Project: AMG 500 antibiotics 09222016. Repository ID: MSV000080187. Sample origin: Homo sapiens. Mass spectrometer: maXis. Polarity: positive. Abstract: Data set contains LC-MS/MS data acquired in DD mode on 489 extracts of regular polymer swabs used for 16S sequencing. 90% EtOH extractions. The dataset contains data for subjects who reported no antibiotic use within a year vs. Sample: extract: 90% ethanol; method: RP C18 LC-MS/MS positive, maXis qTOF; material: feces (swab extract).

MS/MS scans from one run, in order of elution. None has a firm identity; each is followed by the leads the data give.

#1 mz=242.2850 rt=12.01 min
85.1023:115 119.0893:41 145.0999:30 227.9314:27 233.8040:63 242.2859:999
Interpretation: Tentative composition C16H36N+.

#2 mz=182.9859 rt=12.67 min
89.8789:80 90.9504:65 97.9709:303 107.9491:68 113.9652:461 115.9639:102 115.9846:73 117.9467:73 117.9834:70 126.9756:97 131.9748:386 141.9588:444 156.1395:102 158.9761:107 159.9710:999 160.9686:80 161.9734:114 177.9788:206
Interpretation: Likely inorganic or metal-containing ion. Confidence 0.80.

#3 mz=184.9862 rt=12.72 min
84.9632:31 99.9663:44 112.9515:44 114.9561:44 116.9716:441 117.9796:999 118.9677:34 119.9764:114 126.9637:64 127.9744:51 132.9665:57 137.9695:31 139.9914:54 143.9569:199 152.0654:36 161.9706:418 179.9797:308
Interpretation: Likely inorganic or metal-containing ion. Confidence 0.80.

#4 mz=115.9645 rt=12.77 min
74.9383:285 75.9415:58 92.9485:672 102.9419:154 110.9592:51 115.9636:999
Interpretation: Likely inorganic or metal-containing ion. Confidence 0.80.

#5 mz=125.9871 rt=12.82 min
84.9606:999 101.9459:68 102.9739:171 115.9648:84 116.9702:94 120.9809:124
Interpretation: Likely inorganic or metal-containing ion. Confidence 0.80.

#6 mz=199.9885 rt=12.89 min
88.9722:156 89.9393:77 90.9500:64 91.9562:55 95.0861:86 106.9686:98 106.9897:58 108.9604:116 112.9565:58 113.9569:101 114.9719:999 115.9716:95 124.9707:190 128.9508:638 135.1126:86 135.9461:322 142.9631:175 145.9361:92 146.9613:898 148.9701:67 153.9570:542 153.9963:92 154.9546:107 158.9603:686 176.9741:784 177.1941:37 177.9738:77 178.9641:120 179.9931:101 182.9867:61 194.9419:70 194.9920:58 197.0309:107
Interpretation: Likely inorganic or metal-containing ion. Confidence 0.80.

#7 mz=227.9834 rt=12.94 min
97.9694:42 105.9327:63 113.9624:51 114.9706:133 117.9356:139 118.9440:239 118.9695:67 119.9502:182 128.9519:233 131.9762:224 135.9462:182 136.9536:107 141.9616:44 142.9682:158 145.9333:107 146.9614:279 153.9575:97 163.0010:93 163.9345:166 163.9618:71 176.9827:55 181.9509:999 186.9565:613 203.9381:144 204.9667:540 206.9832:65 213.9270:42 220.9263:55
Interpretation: Likely inorganic or metal-containing ion. Confidence 0.80.

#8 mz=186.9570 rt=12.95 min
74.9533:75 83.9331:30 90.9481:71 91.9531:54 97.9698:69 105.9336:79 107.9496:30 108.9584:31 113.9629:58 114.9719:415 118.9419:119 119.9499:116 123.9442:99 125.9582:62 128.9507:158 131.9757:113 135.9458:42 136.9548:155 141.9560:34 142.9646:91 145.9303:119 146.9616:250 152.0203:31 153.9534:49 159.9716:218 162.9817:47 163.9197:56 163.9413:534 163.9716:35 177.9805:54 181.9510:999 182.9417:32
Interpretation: Likely inorganic or metal-containing ion. Confidence 0.80.
